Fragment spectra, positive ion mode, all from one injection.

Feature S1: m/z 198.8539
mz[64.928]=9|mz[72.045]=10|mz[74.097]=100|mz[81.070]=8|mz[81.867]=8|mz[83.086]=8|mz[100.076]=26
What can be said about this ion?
No confident formula. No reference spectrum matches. The spectrum may be mixed. RT 7.0 min. Collision energy 40.

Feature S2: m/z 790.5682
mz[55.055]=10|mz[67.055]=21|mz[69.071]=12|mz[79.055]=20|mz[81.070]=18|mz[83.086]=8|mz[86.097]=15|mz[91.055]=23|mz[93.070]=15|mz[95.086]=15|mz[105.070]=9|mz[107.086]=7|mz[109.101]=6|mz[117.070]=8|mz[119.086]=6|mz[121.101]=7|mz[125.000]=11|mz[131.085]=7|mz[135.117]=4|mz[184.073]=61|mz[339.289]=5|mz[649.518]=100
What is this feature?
Tentatively the lipid PC O-36:4 (C44H82NO7P, [M+Na]+). This ion alone may not settle the call. The spectrum may be mixed. RT 7.0 min. Collision energy 40.

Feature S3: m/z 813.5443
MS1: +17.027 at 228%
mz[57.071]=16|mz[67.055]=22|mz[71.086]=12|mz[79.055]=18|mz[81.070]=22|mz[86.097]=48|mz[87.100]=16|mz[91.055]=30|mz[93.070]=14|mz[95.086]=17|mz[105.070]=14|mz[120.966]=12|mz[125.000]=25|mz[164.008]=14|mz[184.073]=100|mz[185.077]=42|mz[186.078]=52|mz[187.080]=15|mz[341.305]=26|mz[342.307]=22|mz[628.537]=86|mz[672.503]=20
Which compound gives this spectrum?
Likely the lipid PS 38:4 (C44H78NO10P, [M+H]+). The selected precursor is its M+1 isotope peak. RT 7.0 min. Collision energy 40.

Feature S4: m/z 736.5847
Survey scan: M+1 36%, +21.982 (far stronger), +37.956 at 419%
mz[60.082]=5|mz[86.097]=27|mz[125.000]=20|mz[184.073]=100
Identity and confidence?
Tentatively the lipid PC O-32:0;O (C40H82NO8P, [M+H]+). RT 7.0 min. Collision energy 40.

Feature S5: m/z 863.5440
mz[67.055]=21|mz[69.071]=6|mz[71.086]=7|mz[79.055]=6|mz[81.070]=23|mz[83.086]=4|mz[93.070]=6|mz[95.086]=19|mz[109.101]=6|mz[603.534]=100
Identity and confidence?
Tentative composition C46H81NaO11P+. This ion alone may not settle the call. The spectrum may be mixed. RT 7.0 min. Collision energy 40.

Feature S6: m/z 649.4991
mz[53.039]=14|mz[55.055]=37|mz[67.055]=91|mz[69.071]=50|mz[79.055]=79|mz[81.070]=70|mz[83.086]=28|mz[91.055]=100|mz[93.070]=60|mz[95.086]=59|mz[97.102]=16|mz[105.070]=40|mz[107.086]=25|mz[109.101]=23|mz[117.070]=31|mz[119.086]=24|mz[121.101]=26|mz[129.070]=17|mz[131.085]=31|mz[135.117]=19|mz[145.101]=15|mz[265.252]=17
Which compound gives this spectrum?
Tentative formulas, best first: C46H65O2+ 0.54; C34H69N2O9+ 0.33. The first would be C46H64O2 as [M+H]+. Under C46H65O2+: assigned ions: 91.055 C7H7+, 67.055 C5H7+. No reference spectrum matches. The spectrum may be mixed. RT 7.0 min. Collision energy 40.

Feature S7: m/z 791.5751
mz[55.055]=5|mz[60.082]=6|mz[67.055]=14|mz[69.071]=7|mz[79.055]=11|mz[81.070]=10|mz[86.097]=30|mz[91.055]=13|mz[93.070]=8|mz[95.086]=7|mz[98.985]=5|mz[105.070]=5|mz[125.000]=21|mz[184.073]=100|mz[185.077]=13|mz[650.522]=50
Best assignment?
Likely the lipid PC O-38:7 (C46H80NO7P, [M+H]+). The selected precursor is its M+1 isotope peak. The spectrum may be mixed. RT 7.0 min. Collision energy 40.

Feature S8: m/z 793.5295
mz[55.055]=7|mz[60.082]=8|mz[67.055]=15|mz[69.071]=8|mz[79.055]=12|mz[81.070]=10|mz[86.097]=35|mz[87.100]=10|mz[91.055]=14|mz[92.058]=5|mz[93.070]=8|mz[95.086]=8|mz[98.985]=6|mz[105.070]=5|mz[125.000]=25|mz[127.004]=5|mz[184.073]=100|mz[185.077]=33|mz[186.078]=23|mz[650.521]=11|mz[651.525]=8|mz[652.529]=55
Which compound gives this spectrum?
Fragments with one fitting formula: 93.070 C7H9+, 91.055 C7H7+, 86.097 C5H12N+, 81.070 C6H9+, 79.055 C6H7+, 69.071 C5H9+, 67.055 C5H7+, 60.082 C3H10N+. No confident formula. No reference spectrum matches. The spectrum may be mixed. RT 7.0 min. Collision energy 40.

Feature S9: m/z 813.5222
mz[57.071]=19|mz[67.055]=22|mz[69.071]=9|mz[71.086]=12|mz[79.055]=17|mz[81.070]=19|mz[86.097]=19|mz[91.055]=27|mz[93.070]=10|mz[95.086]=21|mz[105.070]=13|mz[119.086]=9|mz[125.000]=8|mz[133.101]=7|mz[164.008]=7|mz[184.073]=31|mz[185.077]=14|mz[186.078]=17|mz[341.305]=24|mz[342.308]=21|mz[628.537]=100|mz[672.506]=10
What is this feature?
Fragments with one fitting formula: 105.070 C8H9+, 95.086 C7H11+, 91.055 C7H7+, 86.097 C5H12N+, 81.070 C6H9+, 79.055 C6H7+, 67.055 C5H7+, 57.071 C4H9+. Often a marker: 91.055 (benzyl or tropylium); isomers are possible. No confident formula. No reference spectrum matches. The spectrum may be mixed. RT 7.1 min. Collision energy 40.

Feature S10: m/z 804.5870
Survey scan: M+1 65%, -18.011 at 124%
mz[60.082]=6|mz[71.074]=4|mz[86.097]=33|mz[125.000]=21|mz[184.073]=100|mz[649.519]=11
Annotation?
Tentative composition C47H83NO7P+. RT 7.1 min. Collision energy 40.

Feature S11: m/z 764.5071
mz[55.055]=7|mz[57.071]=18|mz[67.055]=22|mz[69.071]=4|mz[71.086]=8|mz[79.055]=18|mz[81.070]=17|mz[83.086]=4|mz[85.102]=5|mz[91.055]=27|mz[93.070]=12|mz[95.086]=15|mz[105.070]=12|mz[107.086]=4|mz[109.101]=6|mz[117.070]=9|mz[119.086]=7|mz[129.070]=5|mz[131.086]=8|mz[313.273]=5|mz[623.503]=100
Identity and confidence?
Fragments with one fitting formula: 105.070 C8H9+, 95.086 C7H11+, 93.070 C7H9+, 91.055 C7H7+, 81.070 C6H9+, 79.055 C6H7+, 67.055 C5H7+, 57.071 C4H9+. Often a marker: 91.055 (benzyl or tropylium); isomers are possible. No confident formula. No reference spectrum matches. The spectrum may be mixed. RT 7.1 min. Collision energy 40.

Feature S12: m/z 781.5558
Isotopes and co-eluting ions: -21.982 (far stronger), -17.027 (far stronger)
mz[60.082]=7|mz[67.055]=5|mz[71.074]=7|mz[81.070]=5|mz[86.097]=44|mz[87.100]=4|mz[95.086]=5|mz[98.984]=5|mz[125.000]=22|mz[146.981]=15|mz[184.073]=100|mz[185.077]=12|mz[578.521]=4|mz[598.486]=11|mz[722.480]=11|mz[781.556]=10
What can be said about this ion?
Fragments with one fitting formula: 86.097 C5H12N+, 81.070 C6H9+, 60.082 C3H10N+. No confident formula. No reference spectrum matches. RT 7.1 min. Collision energy 40.

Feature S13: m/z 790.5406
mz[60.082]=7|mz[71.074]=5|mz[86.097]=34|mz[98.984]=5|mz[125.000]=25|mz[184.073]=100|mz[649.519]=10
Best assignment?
Fragment formulas: 184.073 C5H15NO4P+, 125.000 C2H6O4P+, 86.097 C5H12N+, 60.082 C3H10N+. Tentative composition C45H77NO8P+. Likely class: Glycerophospholipids. The spectrum may be mixed. RT 7.1 min. Collision energy 40.

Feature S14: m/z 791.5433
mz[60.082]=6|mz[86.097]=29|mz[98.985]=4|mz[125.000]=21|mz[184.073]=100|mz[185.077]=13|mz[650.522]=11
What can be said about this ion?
Tentative composition C45H77NO8P+. The selected precursor is its M+1 isotope peak. The spectrum may be mixed. RT 7.1 min. Collision energy 40.

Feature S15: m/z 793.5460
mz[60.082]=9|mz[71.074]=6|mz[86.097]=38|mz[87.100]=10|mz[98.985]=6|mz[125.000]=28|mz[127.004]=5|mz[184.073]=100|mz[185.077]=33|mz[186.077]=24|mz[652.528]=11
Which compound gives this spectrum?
Tentative composition C44H78N2O8P+. This ion alone may not settle the call. The spectrum may be mixed. RT 7.1 min. Collision energy 40.

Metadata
Species: Mus musculus
Instrument: Thermo Q Exactive Plus Orbitrap
Study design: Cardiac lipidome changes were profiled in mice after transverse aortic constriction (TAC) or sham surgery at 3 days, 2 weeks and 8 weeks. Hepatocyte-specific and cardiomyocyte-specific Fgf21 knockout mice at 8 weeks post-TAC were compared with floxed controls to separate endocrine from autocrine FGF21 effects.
Material: heart
Genotype: Fgf21 floxed control (wild type)
Treatment: sham surgery (control)
Method: positive ion mode, reversed phase C18
Time: 2 weeks post-surgery
Data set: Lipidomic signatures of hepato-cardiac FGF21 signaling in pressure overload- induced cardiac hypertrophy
